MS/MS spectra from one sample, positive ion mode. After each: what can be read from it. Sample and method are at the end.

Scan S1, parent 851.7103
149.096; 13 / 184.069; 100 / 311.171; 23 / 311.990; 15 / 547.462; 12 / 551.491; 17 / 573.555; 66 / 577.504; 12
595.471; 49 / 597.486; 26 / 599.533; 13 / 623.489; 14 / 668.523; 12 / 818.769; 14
The ion is C53H96NaO6+. This ion alone may not settle the call. Elutes at 41.5 min.

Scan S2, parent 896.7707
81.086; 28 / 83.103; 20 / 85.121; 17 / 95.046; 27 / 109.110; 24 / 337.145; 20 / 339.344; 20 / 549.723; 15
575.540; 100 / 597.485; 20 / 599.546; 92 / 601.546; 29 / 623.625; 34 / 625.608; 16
The ion is C57H102NO6+. Elutes at 41.5 min.

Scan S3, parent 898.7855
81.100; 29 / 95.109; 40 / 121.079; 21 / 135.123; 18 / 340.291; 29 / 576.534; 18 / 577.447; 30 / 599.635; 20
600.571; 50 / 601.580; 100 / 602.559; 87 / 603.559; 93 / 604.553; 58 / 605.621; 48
The ion is C57H104NO6+. Elutes at 41.5 min.

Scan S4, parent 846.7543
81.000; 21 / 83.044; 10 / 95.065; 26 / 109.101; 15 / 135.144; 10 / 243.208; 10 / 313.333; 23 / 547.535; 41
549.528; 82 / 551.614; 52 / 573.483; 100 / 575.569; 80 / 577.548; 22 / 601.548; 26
The ion is C53H100NO6+. Elutes at 41.4 min.

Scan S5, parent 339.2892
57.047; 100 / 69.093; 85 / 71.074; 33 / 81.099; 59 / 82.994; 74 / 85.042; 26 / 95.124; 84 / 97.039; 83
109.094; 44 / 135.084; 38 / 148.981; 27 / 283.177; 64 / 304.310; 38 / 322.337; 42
Formula: undetermined. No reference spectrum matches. Elutes at 41.5 min.

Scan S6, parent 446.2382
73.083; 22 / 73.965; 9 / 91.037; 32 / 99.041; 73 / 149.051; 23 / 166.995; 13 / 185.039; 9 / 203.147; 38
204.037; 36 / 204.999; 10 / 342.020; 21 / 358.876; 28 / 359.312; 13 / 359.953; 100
Best ion formula, uncertain: C21H36NO9+. Some main peaks are unassigned, so the spectrum may be mixed. Elutes at 41.4 min.

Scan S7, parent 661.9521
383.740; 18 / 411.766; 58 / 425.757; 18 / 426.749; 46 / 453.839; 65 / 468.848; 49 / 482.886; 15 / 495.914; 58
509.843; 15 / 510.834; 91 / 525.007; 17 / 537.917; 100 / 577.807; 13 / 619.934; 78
Reads as inorganic or metal-containing ion. (p = 0.65). Elutes at 41.5 min.

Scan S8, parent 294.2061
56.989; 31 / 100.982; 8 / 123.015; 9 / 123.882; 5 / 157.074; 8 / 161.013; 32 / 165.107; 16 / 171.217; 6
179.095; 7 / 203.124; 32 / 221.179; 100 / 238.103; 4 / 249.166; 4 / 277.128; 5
Best ion formula, uncertain: C17H28NO3+. This scan alone may not settle the call. Elutes at 41.4 min.

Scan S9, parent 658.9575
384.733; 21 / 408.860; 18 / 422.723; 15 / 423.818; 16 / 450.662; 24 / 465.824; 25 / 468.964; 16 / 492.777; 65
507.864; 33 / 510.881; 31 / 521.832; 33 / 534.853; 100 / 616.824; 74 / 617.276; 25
Reads as inorganic or metal-containing ion. (p = 0.65). Elutes at 41.5 min.

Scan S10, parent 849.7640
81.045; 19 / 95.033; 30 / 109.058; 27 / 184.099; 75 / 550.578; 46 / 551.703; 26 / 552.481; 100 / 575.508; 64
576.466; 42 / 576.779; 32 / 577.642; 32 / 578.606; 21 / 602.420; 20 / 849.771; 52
Formula: undetermined. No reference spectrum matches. Elutes at 41.4 min.

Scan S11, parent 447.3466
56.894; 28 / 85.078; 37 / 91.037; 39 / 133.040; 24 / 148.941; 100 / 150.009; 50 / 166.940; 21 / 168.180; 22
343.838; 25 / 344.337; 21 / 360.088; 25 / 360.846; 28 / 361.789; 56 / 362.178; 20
Best ion formula, uncertain: C28H47O4+. Some main peaks are unassigned, so the spectrum may be mixed. Elutes at 41.4 min.

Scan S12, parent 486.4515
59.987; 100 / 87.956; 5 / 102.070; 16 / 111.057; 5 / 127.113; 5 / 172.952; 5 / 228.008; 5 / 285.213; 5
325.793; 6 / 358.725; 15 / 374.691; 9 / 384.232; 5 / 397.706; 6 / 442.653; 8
Best ion formula, uncertain: C29H60NO4+. Some main peaks are unassigned, so the spectrum may be mixed. Elutes at 41.5 min.

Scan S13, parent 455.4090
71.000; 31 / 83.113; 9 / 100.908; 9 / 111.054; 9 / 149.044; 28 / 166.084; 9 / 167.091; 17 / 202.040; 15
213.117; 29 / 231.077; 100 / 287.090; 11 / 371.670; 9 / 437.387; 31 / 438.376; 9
Formula: undetermined. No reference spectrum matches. Elutes at 41.4 min.

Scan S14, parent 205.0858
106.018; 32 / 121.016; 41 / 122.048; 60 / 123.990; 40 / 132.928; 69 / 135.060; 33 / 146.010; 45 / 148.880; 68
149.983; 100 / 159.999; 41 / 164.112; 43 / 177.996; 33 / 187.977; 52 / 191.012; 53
Formula: undetermined. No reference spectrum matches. Elutes at 41.5 min.

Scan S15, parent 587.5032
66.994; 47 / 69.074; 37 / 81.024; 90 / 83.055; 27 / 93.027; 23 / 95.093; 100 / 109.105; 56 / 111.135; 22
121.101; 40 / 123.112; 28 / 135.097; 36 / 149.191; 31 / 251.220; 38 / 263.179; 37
Best ion formula, uncertain: C38H67O4+. Elutes at 41.4 min.

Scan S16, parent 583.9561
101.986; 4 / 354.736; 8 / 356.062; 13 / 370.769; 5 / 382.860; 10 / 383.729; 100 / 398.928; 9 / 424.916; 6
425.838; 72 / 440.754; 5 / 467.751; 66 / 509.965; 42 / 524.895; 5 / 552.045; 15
Reads as inorganic or metal-containing ion. (p = 0.65). Elutes at 41.4 min.

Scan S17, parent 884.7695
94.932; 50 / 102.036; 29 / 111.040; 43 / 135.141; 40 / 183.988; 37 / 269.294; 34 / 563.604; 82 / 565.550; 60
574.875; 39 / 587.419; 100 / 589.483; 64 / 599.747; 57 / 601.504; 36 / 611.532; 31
The ion is C56H102NO6+. Elutes at 41.4 min.

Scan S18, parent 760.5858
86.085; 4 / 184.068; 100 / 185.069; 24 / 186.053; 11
The ion is C42H83NO8P+. This scan alone may not settle the call. Some main peaks are unassigned, so the spectrum may be mixed. Elutes at 41.4 min.

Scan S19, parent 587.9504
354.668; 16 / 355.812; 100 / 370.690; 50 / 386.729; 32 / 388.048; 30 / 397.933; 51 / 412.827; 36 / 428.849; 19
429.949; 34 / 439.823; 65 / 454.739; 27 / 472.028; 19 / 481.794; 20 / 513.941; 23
Reads as inorganic or metal-containing ion. (p = 0.65). Elutes at 41.4 min.

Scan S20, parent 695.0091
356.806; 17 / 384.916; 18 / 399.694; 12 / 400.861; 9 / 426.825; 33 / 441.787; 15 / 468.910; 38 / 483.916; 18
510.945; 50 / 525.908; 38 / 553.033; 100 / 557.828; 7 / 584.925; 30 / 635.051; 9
Reads as inorganic or metal-containing ion. (p = 0.65). Elutes at 41.5 min.

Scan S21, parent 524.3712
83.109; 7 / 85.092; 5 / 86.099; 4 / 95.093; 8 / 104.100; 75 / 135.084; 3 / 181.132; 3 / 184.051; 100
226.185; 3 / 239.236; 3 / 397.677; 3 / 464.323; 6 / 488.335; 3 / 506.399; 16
Best ion formula, uncertain: C26H55NO7P+. Likely class: Glycerophospholipids. (p = 0.85). Elutes at 41.5 min.

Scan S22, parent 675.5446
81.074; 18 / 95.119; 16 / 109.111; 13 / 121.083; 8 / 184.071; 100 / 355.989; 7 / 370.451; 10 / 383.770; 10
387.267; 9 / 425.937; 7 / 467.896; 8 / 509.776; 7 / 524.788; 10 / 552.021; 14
The ion is C37H76N2O6P+. Some main peaks are unassigned, so the spectrum may be mixed. Elutes at 41.4 min.

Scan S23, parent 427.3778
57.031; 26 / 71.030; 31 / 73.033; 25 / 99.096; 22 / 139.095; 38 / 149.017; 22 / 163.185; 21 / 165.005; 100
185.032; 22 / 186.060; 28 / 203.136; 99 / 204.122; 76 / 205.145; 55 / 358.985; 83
The ion is C26H51O4+. This scan alone may not settle the call. Some main peaks are unassigned, so the spectrum may be mixed. Elutes at 41.4 min.

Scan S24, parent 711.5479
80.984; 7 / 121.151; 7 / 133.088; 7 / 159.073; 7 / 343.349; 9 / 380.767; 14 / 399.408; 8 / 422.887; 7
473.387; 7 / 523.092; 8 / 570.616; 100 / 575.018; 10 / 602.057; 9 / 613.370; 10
Best ion formula, uncertain: C47H76KO2+. This ion alone may not settle the call. Some main peaks are unassigned, so the spectrum may be mixed. Elutes at 41.5 min.

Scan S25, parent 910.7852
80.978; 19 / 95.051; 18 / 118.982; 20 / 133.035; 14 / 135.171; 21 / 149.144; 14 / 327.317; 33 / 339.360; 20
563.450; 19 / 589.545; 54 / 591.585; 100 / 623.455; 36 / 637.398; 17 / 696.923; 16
Best ion formula, uncertain: C58H104NO6+. Elutes at 41.4 min.

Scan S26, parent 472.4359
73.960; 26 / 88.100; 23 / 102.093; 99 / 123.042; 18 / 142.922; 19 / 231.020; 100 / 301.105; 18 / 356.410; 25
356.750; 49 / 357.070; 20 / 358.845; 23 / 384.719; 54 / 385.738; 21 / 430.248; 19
Best ion formula, uncertain: C28H58NO4+. Some main peaks are unassigned, so the spectrum may be mixed. Elutes at 41.5 min.

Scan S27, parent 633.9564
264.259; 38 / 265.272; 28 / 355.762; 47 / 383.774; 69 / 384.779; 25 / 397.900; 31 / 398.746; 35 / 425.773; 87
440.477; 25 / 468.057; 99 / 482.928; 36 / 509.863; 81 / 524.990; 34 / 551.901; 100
Reads as inorganic or metal-containing ion. (p = 0.65). Elutes at 41.4 min.

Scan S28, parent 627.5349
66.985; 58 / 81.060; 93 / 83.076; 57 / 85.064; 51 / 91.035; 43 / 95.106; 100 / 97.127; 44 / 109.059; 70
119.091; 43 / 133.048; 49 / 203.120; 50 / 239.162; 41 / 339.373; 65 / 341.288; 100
Best ion formula, uncertain: C41H71O4+. Elutes at 41.5 min.

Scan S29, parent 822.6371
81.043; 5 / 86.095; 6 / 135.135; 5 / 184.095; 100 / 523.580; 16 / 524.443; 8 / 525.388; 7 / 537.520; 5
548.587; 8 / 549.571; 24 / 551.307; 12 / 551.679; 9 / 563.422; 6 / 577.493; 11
Best ion formula, uncertain: C48H89NO7P+. Elutes at 41.4 min.

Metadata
Organism or sample type: Homo sapiens
Mass spectrometer: Orbitrap Eclipse
Study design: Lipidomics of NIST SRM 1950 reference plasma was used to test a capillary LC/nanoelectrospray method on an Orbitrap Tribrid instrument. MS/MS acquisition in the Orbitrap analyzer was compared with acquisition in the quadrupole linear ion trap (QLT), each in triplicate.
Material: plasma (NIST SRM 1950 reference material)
Method: MS/MS in quadrupole linear ion trap
Study: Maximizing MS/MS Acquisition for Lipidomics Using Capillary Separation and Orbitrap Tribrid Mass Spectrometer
